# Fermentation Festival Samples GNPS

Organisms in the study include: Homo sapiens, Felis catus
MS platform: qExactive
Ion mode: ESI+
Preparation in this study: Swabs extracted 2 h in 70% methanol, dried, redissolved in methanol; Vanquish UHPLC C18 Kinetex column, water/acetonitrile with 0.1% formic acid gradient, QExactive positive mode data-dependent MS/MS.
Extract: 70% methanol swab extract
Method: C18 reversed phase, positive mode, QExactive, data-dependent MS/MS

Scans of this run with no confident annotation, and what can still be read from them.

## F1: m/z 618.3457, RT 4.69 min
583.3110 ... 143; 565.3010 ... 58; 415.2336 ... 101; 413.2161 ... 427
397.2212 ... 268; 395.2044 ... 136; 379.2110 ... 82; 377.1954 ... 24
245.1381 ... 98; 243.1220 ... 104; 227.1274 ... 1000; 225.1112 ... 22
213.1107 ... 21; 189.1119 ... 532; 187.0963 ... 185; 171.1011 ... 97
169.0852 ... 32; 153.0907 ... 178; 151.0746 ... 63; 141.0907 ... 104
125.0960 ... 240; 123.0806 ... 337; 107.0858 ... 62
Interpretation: Low-mass fragments fit 141.0907 C8H13O2+, 125.0960 C8H13O+, 123.0806 C8H11O+, 107.0858 C8H11+.

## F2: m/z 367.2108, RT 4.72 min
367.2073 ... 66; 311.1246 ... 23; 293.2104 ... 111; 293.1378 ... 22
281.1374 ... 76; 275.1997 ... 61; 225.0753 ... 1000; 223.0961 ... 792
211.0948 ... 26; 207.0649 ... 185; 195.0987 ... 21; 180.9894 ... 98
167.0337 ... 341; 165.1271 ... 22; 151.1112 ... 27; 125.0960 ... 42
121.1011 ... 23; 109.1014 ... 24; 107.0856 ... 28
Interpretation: Not annotated.

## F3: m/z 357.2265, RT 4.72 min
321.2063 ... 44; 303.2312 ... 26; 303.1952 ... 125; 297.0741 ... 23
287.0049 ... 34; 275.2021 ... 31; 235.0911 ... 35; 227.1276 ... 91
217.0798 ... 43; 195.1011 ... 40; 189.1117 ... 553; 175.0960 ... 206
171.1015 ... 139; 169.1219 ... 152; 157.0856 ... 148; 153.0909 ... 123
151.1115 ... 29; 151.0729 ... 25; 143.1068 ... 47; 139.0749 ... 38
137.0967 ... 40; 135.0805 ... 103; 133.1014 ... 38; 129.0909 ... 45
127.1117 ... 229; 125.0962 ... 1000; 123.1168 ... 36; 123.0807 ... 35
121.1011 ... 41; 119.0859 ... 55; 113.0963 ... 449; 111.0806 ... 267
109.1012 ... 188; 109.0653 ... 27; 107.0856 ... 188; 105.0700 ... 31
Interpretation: Low-mass fragments fit 171.1015 C9H15O3+, 135.0805 C9H11O+, 127.1117 C8H15O+, 125.0962 C8H13O+, 113.0963 C7H13O+, 111.0806 C7H11O+, 109.1012 C8H13+, 107.0856 C8H11+.

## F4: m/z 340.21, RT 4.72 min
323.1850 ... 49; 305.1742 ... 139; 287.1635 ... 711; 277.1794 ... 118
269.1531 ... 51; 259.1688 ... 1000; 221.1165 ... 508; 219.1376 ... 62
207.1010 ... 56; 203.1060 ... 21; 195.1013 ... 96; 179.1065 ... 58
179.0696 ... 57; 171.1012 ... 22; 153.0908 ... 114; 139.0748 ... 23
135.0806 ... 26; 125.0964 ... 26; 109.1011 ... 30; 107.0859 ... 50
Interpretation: Unassigned.

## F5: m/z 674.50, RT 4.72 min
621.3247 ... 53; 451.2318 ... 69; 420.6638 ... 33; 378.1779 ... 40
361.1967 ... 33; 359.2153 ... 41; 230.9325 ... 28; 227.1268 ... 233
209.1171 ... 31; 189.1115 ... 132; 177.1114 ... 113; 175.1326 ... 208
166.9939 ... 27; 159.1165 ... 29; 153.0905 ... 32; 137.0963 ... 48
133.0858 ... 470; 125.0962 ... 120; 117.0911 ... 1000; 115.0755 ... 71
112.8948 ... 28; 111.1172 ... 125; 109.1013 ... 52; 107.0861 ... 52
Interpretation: Low-mass fragments fit 133.0858 C6H13O3+, 125.0962 C8H13O+, 117.0911 C6H13O2+, 115.0755 C6H11O2+, 111.1172 C8H15+, 109.1013 C8H13+, 107.0861 C8H11+.

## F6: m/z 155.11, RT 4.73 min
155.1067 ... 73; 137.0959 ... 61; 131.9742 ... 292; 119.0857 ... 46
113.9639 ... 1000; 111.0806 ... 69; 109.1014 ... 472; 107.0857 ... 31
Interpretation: Unassigned.

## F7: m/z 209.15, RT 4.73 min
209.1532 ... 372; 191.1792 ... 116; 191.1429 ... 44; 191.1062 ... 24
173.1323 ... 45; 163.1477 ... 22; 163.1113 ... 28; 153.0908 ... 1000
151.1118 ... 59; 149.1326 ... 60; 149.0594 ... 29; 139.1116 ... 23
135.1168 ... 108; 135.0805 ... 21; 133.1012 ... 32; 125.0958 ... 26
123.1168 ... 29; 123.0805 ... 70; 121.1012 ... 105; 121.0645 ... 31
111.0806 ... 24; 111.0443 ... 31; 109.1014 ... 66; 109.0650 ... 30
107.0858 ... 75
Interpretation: No confident match or formula.

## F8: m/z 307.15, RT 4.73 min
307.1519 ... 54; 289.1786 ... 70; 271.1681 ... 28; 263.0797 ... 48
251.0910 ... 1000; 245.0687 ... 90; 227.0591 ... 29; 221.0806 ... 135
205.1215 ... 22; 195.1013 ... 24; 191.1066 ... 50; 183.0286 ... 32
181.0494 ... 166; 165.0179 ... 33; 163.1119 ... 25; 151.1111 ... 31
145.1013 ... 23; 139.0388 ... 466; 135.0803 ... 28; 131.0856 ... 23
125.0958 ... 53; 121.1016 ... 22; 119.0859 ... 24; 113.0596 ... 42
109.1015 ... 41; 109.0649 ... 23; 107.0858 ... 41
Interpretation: Low-mass fragments fit 139.0388 C7H7O3+, 125.0958 C8H13O+.

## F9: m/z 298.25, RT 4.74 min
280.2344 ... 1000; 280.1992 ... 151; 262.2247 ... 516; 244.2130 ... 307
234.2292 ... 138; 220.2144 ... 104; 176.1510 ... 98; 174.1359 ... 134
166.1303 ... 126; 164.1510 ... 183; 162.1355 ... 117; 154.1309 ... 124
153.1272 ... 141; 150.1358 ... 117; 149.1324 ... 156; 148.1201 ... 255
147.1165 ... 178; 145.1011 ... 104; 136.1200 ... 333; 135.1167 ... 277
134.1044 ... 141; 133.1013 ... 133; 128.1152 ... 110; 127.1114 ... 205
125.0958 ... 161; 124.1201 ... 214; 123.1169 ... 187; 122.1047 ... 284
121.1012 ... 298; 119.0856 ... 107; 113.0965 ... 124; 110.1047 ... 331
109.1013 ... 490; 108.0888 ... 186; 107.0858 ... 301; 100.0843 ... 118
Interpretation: Low-mass fragments fit 149.1324 C11H17+, 147.1165 C11H15+, 135.1167 C10H15+, 125.0958 C8H13O+, 123.1169 C9H15+, 121.1012 C9H13+, 109.1013 C8H13+, 107.0858 C8H11+.

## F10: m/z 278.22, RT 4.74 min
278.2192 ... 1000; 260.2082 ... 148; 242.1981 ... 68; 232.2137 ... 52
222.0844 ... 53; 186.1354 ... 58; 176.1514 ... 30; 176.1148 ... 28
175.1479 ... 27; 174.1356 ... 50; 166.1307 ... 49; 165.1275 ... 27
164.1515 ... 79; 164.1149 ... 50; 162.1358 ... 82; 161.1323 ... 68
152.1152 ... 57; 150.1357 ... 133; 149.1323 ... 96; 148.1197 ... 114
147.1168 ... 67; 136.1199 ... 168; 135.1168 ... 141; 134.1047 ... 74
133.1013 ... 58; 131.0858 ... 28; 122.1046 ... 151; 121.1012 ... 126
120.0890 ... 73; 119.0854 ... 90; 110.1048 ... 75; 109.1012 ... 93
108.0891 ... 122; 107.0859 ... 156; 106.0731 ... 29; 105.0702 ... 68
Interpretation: Tentative composition C18H29O2+. The selected precursor is its M+1 isotope peak.

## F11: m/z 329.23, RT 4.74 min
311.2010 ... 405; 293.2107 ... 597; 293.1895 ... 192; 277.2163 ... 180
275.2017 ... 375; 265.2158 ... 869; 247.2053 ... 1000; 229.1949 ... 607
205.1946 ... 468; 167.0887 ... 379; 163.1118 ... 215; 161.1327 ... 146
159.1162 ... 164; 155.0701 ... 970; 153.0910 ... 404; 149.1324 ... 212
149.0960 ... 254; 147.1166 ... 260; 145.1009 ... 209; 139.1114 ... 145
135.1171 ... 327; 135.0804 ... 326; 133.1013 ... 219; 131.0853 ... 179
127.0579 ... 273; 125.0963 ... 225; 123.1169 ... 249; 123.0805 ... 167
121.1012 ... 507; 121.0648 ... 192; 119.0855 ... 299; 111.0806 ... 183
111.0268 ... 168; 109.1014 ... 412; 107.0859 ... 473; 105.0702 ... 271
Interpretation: Low-mass fragments fit 147.1166 C11H15+, 135.1171 C10H15+, 123.1169 C9H15+, 121.1012 C9H13+, 119.0855 C9H11+, 109.1014 C8H13+, 107.0859 C8H11+, 105.0702 C8H9+.

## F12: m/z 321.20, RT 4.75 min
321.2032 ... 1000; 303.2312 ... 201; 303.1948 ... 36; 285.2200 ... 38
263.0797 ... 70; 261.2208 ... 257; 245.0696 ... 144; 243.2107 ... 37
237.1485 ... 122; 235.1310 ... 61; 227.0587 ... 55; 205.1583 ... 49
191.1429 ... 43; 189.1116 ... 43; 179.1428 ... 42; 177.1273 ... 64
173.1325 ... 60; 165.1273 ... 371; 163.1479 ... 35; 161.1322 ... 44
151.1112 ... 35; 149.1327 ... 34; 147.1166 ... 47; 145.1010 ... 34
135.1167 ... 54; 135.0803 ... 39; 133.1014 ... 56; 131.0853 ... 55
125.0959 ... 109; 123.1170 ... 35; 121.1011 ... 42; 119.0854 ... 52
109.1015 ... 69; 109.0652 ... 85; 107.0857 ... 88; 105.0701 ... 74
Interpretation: Low-mass fragments fit 173.1325 C13H17+, 165.1273 C11H17O+, 133.1014 C10H13+, 125.0959 C8H13O+, 109.1015 C8H13+, 109.0652 C7H9O+, 107.0857 C8H11+, 105.0701 C8H9+.

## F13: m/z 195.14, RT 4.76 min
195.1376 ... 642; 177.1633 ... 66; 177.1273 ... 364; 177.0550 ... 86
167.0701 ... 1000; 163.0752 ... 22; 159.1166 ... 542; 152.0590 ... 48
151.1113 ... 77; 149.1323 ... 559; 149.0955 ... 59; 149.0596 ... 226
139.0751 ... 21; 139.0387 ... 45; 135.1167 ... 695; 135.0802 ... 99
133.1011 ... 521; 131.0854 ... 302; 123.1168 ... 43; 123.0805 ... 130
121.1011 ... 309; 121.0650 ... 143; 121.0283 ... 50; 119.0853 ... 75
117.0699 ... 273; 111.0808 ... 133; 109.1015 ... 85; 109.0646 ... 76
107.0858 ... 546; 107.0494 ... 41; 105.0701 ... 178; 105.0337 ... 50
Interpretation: Low-mass fragments fit 121.0650 C8H9O+, 111.0808 C7H11O+, 109.1015 C8H13+, 107.0858 C8H11+, 105.0701 C8H9+.

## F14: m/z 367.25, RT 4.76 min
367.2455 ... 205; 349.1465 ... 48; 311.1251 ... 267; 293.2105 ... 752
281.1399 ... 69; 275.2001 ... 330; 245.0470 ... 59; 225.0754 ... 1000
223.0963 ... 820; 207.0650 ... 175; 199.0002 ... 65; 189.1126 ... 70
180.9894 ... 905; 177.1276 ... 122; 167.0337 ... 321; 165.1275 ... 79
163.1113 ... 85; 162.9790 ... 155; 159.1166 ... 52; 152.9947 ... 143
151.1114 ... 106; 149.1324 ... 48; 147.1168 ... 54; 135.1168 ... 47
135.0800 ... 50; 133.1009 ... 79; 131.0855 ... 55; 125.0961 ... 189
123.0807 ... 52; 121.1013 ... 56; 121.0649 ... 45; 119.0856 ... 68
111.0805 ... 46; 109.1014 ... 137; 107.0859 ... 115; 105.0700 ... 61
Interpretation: Low-mass fragments fit 165.1275 C11H17O+, 133.1009 C10H13+, 125.0961 C8H13O+, 121.1013 C9H13+, 119.0856 C9H11+, 109.1014 C8H13+, 107.0859 C8H11+, 105.0700 C8H9+.

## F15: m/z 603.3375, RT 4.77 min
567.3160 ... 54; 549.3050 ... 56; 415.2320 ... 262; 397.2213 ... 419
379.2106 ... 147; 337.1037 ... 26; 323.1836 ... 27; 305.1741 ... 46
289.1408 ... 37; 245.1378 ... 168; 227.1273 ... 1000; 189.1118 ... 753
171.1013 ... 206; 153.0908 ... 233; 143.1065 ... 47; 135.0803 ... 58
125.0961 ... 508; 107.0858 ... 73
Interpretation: Low-mass fragments fit 135.0803 C9H11O+, 125.0961 C8H13O+, 107.0858 C8H11+.

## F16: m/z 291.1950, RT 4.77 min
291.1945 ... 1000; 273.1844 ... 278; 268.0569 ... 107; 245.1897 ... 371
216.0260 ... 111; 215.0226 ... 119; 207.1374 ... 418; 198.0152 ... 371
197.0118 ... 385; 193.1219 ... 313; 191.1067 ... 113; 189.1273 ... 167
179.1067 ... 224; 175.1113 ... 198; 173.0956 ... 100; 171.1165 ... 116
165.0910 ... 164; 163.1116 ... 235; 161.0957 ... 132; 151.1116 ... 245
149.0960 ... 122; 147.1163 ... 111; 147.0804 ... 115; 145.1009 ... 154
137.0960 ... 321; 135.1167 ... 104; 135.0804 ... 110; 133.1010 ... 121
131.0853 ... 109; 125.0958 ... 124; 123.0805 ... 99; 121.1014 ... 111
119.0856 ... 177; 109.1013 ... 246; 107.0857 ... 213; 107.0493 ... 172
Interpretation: Low-mass fragments fit 163.1116 C11H15O+, 151.1116 C10H15O+, 145.1009 C11H13+, 137.0960 C9H13O+, 119.0856 C9H11+, 109.1013 C8H13+, 107.0857 C8H11+, 107.0493 C7H7O+.
